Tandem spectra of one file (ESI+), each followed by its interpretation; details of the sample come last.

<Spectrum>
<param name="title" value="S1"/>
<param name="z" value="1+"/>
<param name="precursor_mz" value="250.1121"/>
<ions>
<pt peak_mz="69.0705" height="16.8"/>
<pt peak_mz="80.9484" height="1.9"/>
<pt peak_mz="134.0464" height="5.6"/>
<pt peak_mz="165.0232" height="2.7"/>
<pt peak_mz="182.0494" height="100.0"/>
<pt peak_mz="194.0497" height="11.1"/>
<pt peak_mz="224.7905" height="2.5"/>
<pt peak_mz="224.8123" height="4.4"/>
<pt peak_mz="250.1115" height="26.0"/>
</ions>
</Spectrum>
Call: Tentatively N-(3-methylbut-2-enyl)-2-methylsulfanyl-7H-purin-6-amine, CSc1nc(NCC=C(C)C)c2[nH]cnc2n1 (C11H15N5S, [M+H]+). Estimated probability 0.62. Observed at 234 s.
Chance of each structure for C11H15N5S [M+H]+: N-(3-methylbut-2-enyl)-2-methylsulfanyl-7H-purin-6-amine, CSc1nc(NCC=C(C)C)c2[nH]cnc2n1: 0.62; none of these: 0.38
Peak formulas, by exact mass: 69.0705 = C5H9+; 134.0464 = C5H4N5+; 182.0494 = C6H8N5S+; 194.0497 = C7H8N5S+; 250.1115 = C11H16N5S+ (precursor)

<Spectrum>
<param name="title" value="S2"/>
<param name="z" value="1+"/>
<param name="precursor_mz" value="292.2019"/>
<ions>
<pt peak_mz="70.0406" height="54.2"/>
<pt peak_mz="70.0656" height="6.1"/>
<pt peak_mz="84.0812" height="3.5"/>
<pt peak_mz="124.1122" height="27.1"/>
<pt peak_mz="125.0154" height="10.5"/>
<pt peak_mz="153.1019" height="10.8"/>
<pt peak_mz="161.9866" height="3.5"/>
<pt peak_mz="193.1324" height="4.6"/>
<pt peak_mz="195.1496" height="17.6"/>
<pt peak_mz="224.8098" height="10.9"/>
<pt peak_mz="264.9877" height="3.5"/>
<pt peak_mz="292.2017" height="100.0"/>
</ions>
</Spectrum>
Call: Fragments with one fitting formula: 153.1019 C8H13N2O+, 124.1122 C8H14N+, 84.0812 C5H10N+, 70.0656 C4H8N+. Observed at 225 s.

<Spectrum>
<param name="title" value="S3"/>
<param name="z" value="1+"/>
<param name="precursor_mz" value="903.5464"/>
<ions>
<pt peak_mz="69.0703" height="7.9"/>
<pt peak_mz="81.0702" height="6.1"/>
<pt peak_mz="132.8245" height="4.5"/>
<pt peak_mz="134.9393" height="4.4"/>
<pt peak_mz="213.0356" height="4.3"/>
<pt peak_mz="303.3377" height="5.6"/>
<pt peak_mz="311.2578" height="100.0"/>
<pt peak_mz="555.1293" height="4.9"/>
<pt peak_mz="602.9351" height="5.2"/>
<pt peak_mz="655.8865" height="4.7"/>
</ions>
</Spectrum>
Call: Probably LPE 16:1, C21H42NO7P, as [2M+H]+. Another ion of the same compound would help confirm this. Estimated probability 0.85. Observed at 319 s.
Peak formulas, by exact mass: 69.0703 = C5H9+; 81.0702 = C6H9+; 134.9393 = C2HO3P2+; 213.0356 = C4H9N2O8+; 311.2578 = C19H35O3+

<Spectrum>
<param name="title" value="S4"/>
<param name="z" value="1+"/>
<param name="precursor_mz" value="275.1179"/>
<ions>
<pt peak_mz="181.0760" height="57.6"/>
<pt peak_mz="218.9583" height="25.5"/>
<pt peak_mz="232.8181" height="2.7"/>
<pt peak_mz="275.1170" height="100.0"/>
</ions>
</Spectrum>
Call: C18H15N2O+; most likely C18H14N2O as [M+H]+. No structure assigned. Estimated probability 0.81. Observed at 177 s.
Chance of each structure for C18H14N2O [M+H]+: Marinoquinoline D, Oc1ccc(Cc2nc3ccccc3c3cc[nH]c23)cc1: 0.24; none of these: 0.76
Peak formulas, by exact mass: 181.0760 = C12H9N2+; 275.1170 = C18H15N2O+ (precursor)

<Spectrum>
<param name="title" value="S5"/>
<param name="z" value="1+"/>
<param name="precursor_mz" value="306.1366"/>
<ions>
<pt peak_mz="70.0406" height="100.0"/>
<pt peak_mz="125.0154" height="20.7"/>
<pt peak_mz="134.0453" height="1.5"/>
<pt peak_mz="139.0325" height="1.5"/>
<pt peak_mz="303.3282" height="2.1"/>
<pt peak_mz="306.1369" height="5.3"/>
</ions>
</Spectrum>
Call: C16H21ClN3O+; most likely C16H20ClN3O as [M+H]+. No structure assigned. Estimated probability 0.89. Observed at 314 s.
Chance of each structure for C16H20ClN3O [M+H]+: CC1CCC(Cc2ccc(Cl)cc2)C1(O)Cn1cncn1: 0.07; CC1(C)C(c2ccccc2Cl)CCC1(O)Cn1cncn1: 0.05; CC(C)(C1CC1)C(O)(Cn1cncn1)c1ccc(Cl)cc1: 0.03; none of these: 0.85
Peak formulas, by exact mass: 125.0154 = C7H6Cl+; 306.1369 = C16H21ClN3O+ (precursor)

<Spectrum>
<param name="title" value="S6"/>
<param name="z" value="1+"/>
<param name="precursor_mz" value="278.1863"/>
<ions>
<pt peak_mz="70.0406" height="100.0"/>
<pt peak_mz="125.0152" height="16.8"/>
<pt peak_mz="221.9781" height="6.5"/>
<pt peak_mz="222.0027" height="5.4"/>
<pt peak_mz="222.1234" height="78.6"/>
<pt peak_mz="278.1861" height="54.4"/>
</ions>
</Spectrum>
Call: Tentative composition C15H24N3O2+. This scan alone may not settle the call. Estimated probability 0.80. Observed at 261 s.
Peak formulas, by exact mass: 222.1234 = C11H16N3O2+; 278.1861 = C15H24N3O2+ (precursor)

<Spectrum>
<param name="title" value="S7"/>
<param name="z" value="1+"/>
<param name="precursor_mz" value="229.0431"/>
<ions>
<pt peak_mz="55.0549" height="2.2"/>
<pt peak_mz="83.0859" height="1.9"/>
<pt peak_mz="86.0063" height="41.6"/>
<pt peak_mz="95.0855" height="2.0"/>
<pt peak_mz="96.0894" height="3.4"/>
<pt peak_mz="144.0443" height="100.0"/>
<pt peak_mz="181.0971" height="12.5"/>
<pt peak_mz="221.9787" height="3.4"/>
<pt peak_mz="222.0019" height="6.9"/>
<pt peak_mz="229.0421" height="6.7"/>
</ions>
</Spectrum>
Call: [M+H]+ of C12H8N2OS, probably Indothiazinone, O=C(c1nccs1)c1c[nH]c2ccccc12. Class: Indoles and derivatives. Estimated probability 0.80. Observed at 267 s.
Chance of each structure for C12H8N2OS [M+H]+: Indothiazinone, O=C(c1nccs1)c1c[nH]c2ccccc12: 0.80; none of these: 0.20
Peak formulas, by exact mass: 86.0063 = C3H4NS+; 144.0443 = C9H6NO+; 229.0421 = C12H9N2OS+ (precursor)

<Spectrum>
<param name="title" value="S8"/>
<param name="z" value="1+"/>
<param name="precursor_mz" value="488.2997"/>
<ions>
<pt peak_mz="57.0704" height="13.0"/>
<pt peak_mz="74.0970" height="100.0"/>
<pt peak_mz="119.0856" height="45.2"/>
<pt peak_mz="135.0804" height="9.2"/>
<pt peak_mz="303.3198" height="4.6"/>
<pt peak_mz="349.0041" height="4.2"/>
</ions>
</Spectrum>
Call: Tentative composition C28H42NO6+. This scan alone may not settle the call. Estimated probability 0.72. Observed at 313 s.
Peak formulas, by exact mass: 57.0704 = C4H9+; 74.0970 = C4H12N+; 119.0856 = C9H11+; 135.0804 = C9H11O+

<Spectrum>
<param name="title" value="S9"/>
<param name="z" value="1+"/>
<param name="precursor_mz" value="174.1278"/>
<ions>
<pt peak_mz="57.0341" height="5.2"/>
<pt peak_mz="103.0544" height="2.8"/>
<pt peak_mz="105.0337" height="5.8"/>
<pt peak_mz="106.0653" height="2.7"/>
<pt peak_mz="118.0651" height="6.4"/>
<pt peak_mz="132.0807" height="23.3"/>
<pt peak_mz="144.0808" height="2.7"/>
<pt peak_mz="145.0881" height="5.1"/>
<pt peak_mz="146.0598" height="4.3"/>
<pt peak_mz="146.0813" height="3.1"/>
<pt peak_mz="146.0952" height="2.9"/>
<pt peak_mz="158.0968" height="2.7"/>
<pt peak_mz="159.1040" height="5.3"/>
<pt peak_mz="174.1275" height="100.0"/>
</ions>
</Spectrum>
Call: [M+H]+ of C12H15N; probably 2,2,4-Trimethyl-1,2-dihydroquinoline, CC1=CC(C)(C)Nc2ccccc21 or a near isomer. Estimated probability 0.73. Observed at 180 s.
Chance of each structure for C12H15N [M+H]+: 2,2,4-Trimethyl-1,2-dihydroquinoline, CC1=CC(C)(C)Nc2ccccc21: 0.37; none of these: 0.63
Peak formulas, by exact mass: 103.0544 = C8H7+; 106.0653 = C7H8N+; 118.0651 = C8H8N+; 132.0807 = C9H10N+; 144.0808 = C10H10N+; 145.0881 = C10H11N+•; 158.0968 = C11H12N+; 159.1040 = C11H13N+•; 174.1275 = C12H16N+ (precursor)

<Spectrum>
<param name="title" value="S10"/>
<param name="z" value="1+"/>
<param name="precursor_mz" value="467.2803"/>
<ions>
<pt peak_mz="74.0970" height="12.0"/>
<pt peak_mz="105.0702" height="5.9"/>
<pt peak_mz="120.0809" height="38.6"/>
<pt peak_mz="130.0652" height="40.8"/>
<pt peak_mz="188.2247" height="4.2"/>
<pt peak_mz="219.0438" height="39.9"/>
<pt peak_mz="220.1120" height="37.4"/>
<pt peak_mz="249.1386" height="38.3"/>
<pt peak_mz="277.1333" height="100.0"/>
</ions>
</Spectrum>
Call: C30H35N4O+; most likely C30H34N4O as [M+H]+. No structure assigned. Estimated probability 0.83. Observed at 317 s.
Peak formulas, by exact mass: 74.0970 = C4H12N+; 105.0702 = C8H9+; 120.0809 = C8H10N+; 130.0652 = C9H8N+; 220.1120 = C16H14N+; 249.1386 = C17H17N2+; 277.1333 = C18H17N2O+

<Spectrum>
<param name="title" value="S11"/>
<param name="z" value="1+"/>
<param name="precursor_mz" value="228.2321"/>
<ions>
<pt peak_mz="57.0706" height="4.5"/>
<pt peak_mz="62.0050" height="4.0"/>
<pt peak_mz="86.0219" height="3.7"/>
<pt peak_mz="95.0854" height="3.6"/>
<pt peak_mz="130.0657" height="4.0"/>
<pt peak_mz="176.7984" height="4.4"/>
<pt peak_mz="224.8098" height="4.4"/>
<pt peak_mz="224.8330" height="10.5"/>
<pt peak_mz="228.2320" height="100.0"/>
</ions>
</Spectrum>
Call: The ion is C14H30NO+. This scan alone may not settle the call. Observed at 315 s.

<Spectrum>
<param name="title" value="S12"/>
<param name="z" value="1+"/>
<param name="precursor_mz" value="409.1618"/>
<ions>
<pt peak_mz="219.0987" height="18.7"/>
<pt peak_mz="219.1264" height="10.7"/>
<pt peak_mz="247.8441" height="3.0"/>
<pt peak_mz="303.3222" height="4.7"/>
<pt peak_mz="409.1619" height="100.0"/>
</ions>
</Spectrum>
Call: C22H26NaO6+; most likely C22H26O6 as [M+Na]+. No structure assigned. Estimated probability 0.77. Observed at 288 s.
Chance of each structure for C22H26O6 [M+Na]+: eudesmin, COc1ccc(C2OCC3C(c4ccc(OC)c(OC)c4)OCC23)cc1OC: 0.30; COc1cc(OC)c(C2CC=Cc3c(OC)cc(OC)c(OC)c32)cc1OC: 0.11; none of these: 0.59
Peak formulas, by exact mass: 219.0987 = C11H16NaO3+; 409.1619 = C22H26NaO6+ (precursor)

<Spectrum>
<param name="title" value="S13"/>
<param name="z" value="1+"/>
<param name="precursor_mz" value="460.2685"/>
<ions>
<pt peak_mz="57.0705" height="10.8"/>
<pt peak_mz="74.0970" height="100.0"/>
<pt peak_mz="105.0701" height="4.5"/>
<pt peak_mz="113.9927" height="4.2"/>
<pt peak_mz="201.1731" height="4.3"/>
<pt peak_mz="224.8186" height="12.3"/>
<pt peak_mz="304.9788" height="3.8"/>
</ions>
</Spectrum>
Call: Fragments with one fitting formula: 74.0970 C4H12N+. Candidate ion formulas, none certain: C26H38NO6+ (57% of fragment height). Observed at 288 s.

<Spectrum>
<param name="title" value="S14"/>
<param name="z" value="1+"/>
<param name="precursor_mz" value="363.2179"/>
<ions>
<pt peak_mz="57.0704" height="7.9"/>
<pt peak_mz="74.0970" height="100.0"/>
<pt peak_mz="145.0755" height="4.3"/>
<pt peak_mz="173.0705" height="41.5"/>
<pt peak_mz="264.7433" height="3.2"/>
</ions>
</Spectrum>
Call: Candidate ion formulas, none certain: C22H27N4O+ (83% of fragment height). The first would be C22H26N4O as [M+H]+. If C22H27N4O+: fragments: 173.0705 C10H9N2O+, 145.0755 C9H9N2+, 74.0970 C4H12N+, 57.0704 C4H9+. Observed at 232 s.

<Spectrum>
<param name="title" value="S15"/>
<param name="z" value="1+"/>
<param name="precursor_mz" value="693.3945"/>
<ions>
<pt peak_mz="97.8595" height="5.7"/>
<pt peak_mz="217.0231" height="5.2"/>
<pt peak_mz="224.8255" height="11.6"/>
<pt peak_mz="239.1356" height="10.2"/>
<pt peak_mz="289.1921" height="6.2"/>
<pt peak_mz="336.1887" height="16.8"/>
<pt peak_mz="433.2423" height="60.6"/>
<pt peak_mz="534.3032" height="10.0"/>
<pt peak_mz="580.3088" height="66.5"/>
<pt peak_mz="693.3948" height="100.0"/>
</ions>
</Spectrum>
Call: C35H54N6NaO7+; most likely C35H54N6O7 as [M+Na]+. No structure assigned. Estimated probability 0.97. Observed at 203 s.
Chance of each structure for C35H54N6O7 [M+Na]+: CC(C)CC(NC(=O)C(Cc1ccccc1)NC(=O)C1CCCN1C(=O)C1CCCN1C(=O)C(NC(=O)C(N)C(C)C)C(C)C)C(=O)O: 0.45; CCC(C)C(NC(=O)C(Cc1ccccc1)NC(=O)C1CCCN1C(=O)C1CCCN1C(=O)C(NC(=O)C(N)C(C)C)C(C)C)C(=O)O (in silico): 0.05; none of these: 0.50
Peak formulas, by exact mass: 239.1356 = C7H19N4O5+; 433.2423 = C20H34N4NaO5+; 693.3948 = C35H54N6NaO7+ (precursor)

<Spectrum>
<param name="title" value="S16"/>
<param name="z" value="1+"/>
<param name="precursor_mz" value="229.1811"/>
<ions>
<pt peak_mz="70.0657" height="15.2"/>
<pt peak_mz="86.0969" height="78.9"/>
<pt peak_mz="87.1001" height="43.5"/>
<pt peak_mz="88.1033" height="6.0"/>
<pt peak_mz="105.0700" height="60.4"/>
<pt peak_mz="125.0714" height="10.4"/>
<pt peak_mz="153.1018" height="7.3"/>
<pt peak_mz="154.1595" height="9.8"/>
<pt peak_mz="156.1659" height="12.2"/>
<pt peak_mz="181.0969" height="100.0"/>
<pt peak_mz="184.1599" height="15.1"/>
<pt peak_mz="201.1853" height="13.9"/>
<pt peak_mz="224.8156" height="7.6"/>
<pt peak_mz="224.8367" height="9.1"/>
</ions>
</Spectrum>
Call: Neutral losses: CO to 201.1853, CH3NO to 184.1599. Fragments with one fitting formula: 154.1595 C10H20N+. Observed at 188 s.

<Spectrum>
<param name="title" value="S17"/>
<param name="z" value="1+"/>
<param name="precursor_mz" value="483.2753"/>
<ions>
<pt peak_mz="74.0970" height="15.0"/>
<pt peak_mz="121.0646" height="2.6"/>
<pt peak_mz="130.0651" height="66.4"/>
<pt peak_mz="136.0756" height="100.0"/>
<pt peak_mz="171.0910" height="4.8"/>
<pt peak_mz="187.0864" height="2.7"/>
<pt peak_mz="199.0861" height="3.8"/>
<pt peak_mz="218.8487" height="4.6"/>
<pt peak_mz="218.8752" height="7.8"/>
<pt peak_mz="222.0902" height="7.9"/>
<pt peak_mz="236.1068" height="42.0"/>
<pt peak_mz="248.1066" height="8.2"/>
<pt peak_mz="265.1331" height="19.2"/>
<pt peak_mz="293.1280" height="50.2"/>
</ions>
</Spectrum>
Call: Fragments with one fitting formula: 136.0756 C8H10NO+, 130.0651 C9H8N+, 74.0970 C4H12N+. Often a marker: 136.0756 (tyrosine immonium), 130.0651 (indole methylene); isomers are possible. Candidate ion formulas, none certain: C30H35N4O2+ (82% of fragment height). Observed at 275 s.

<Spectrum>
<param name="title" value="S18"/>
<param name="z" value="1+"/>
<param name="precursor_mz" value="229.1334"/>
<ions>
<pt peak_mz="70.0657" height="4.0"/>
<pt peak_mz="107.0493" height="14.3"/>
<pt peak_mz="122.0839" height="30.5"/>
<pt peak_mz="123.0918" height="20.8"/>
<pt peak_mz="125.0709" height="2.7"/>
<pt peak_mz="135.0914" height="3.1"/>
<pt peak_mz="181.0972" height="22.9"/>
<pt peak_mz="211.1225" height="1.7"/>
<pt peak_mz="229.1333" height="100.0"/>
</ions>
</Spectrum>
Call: C14H17N2O+; most likely C14H16N2O as [M+H]+. No structure assigned. Estimated probability 0.90. Observed at 203 s.
Chance of each structure for C14H16N2O [M+H]+: 2-(3,6-dimethylpyrazin-2-yl)-1-phenylethanol, Cc1cnc(C)c(CC(O)c2ccccc2)n1: 0.12; none of these: 0.88
Peak formulas, by exact mass: 70.0657 = C4H8N+; 107.0493 = C7H7O+; 122.0839 = C7H10N2+•; 123.0918 = C7H11N2+; 125.0709 = C6H9N2O+; 135.0914 = C8H11N2+; 211.1225 = C14H15N2+; 229.1333 = C14H17N2O+ (precursor)

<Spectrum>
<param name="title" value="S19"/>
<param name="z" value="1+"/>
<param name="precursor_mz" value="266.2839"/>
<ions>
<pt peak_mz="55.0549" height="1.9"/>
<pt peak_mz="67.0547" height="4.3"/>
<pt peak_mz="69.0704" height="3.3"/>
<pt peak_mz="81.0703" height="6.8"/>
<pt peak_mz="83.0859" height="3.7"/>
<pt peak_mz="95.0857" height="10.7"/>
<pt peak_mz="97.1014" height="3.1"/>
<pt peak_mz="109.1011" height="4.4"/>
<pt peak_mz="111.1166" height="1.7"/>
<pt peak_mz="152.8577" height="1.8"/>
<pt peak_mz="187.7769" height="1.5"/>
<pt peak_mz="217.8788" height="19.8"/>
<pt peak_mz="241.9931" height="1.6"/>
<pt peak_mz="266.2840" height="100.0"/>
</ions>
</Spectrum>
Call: The ion is C18H36N+. Estimated probability 0.98. Observed at 316 s.
Peak formulas, by exact mass: 55.0549 = C4H7+; 67.0547 = C5H7+; 69.0704 = C5H9+; 81.0703 = C6H9+; 83.0859 = C6H11+; 95.0857 = C7H11+; 97.1014 = C7H13+; 109.1011 = C8H13+; 111.1166 = C8H15+; 266.2840 = C18H36N+ (precursor)

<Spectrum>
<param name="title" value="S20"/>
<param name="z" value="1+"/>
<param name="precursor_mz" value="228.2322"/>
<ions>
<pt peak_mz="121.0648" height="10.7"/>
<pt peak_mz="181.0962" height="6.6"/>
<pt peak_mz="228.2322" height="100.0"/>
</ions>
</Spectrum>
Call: The ion is C14H30NO+. This scan alone may not settle the call. Observed at 178 s.

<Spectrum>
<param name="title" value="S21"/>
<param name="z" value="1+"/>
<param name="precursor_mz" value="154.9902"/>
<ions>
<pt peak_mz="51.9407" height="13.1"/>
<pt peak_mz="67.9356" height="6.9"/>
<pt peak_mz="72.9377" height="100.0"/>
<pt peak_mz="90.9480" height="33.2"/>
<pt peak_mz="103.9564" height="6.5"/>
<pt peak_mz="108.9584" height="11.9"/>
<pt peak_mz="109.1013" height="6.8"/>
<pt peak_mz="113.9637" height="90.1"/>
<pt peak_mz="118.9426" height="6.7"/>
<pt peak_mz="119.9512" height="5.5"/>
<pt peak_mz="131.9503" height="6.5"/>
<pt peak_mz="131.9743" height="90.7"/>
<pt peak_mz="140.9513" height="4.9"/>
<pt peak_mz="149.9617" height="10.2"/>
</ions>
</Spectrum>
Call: Reads as inorganic or metal-containing ion. Estimated probability 0.80. Observed at 192 s.

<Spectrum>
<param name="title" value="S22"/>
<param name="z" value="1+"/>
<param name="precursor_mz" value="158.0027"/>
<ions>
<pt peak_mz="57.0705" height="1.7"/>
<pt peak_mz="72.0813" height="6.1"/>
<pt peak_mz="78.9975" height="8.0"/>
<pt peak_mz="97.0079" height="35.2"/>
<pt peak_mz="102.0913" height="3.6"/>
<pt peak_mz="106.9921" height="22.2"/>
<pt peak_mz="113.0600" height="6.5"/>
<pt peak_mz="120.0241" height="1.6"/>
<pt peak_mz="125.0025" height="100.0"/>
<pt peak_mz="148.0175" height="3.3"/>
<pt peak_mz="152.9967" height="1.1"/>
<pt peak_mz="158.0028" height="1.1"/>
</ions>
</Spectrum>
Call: Unassigned. Observed at 288 s.

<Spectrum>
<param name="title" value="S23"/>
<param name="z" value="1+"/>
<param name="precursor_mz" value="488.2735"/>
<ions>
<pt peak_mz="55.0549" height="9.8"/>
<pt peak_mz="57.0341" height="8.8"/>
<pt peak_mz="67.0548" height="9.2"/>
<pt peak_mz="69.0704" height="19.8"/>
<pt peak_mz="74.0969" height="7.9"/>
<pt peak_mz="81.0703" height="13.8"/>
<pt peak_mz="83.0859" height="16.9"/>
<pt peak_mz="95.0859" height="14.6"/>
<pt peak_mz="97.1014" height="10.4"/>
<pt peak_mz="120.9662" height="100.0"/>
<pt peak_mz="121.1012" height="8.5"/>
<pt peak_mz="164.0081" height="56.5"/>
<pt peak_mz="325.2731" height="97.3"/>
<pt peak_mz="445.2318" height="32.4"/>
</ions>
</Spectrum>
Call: The ion is C22H44NNaO7P+. Estimated probability 0.98. Observed at 328 s.
Peak formulas, by exact mass: 55.0549 = C4H7+; 57.0341 = C3H5O+; 67.0548 = C5H7+; 69.0704 = C5H9+; 74.0969 = C4H12N+; 81.0703 = C6H9+; 83.0859 = C6H11+; 95.0859 = C7H11+; 97.1014 = C7H13+; 121.1012 = C9H13+; 164.0081 = C2H8NNaO4P+; 325.2731 = C20H37O3+; 445.2318 = C20H39NaO7P+

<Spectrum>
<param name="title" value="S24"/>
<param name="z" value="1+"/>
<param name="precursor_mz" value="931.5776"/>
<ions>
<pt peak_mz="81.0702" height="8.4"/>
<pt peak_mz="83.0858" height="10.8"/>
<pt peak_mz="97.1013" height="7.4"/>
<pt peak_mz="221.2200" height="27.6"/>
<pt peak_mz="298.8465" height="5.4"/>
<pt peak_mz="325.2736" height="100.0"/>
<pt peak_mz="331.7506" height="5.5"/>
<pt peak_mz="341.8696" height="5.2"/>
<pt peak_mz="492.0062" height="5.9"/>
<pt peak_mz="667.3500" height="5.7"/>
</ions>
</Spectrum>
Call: Probably LPE 17:1, C22H44NO7P, as [2M+H]+. Another ion of the same compound would help confirm this. Estimated probability 0.79. Observed at 328 s.
Peak formulas, by exact mass: 81.0702 = C6H9+; 83.0858 = C6H11+; 97.1013 = C7H13+; 325.2736 = C20H37O3+

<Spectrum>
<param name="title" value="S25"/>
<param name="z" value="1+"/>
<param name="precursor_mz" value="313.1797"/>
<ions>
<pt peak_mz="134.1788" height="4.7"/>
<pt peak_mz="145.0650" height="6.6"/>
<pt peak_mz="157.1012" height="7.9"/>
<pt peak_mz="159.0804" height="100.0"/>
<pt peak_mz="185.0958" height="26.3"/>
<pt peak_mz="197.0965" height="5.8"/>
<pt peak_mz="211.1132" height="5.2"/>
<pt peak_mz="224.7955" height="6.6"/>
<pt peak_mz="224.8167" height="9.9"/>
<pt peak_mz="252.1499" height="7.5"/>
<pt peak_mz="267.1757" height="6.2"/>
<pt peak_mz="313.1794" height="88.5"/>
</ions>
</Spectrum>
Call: C20H25O3+; most likely C20H24O3 as [M+H]+. No structure assigned. Class: Prenol lipids. Estimated probability 0.80. Observed at 260 s.
Chance of each structure: C=C(C)c1ccc2c(c1)C(=O)CC1C(C)(C(=O)O)CCCC21C as [M+H]+ (in silico): 0.09; 15-Hydroxy-7-oxodehydroabietic acid, CC(C)(O)c1ccc2c(c1)C(=O)CC1C(C)(C(=O)O)CCCC21C as [M+H-H2O]+: 0.08; none of these: 0.83
Peak formulas, by exact mass: 145.0650 = C10H9O+; 157.1012 = C12H13+; 159.0804 = C11H11O+; 185.0958 = C13H13O+; 197.0965 = C14H13O+; 313.1794 = C20H25O3+ (precursor)

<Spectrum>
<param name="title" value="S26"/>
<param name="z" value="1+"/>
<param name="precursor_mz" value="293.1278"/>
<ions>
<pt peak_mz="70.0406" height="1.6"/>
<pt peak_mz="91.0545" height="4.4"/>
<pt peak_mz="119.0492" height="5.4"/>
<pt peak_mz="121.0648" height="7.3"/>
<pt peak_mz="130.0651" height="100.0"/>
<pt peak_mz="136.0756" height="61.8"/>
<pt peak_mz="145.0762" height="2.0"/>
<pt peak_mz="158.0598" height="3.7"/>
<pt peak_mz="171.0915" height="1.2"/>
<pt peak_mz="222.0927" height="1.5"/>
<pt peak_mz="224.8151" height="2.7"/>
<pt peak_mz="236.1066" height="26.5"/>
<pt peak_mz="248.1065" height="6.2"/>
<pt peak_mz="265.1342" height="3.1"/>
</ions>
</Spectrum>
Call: Candidate ion formulas, none certain: C18H17N2O2+ (89% of fragment height). The first would be C18H16N2O2 as [M+H]+. If C18H17N2O2+: peaks explained: 248.1065 C17H14NO+, 236.1066 C16H14NO+, 136.0756 C8H10NO+, 130.0651 C9H8N+, 121.0648 C8H9O+, 119.0492 C8H7O+, 91.0545 C7H7+. Observed at 273 s.

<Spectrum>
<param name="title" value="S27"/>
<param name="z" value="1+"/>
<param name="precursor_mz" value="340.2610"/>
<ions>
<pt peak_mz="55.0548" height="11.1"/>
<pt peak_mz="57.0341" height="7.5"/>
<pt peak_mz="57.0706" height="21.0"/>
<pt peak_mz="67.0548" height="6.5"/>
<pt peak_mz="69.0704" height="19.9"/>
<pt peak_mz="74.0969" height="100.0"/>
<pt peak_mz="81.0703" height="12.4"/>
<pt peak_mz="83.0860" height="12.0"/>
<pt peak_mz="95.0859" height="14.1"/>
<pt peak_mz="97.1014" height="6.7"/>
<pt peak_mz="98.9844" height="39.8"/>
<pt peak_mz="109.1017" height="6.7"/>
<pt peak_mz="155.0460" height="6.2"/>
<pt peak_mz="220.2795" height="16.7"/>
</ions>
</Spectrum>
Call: Fragments with one fitting formula: 109.1017 C8H13+, 97.1014 C7H13+, 95.0859 C7H11+, 83.0860 C6H11+, 81.0703 C6H9+, 74.0969 C4H12N+, 69.0704 C5H9+. Observed at 336 s.

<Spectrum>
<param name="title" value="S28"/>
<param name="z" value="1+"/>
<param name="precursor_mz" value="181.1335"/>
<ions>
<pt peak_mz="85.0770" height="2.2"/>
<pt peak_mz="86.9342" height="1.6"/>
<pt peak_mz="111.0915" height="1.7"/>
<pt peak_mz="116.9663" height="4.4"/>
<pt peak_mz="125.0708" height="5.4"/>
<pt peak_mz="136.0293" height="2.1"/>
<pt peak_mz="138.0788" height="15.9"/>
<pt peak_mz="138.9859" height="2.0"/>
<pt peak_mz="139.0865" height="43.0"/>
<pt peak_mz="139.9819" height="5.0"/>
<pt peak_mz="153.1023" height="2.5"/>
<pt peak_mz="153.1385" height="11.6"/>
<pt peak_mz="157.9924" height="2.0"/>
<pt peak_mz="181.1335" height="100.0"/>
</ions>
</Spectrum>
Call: C10H17N2O+; most likely C10H16N2O as [M+H]+. No structure assigned. Class: Diazines. Estimated probability 0.88. Observed at 168 s.
Peak formulas, by exact mass: 85.0770 = C4H9N2+; 125.0708 = C6H9N2O+; 138.0788 = C7H10N2O+•; 139.0865 = C7H11N2O+; 153.1023 = C8H13N2O+; 153.1385 = C9H17N2+; 181.1335 = C10H17N2O+ (precursor)

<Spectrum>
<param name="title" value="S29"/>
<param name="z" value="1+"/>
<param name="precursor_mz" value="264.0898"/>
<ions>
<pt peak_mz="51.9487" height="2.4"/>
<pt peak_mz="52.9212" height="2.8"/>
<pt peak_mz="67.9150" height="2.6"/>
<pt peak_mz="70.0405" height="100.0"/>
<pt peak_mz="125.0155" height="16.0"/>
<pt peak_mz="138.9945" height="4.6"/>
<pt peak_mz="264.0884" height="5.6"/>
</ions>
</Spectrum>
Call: Tentative composition C13H15ClN3O+. Estimated probability 0.59. Observed at 240 s.
Peak formulas, by exact mass: 125.0155 = C7H6Cl+; 138.9945 = C7H4ClO+; 264.0884 = C13H15ClN3O+ (precursor)

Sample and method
Organism: Escherichia coli
Mass spectrometer: Q Exactive HF
Preparation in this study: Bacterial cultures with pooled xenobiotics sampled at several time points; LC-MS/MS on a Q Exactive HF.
Time: time point 3
Method: Q Exactive HF
Title: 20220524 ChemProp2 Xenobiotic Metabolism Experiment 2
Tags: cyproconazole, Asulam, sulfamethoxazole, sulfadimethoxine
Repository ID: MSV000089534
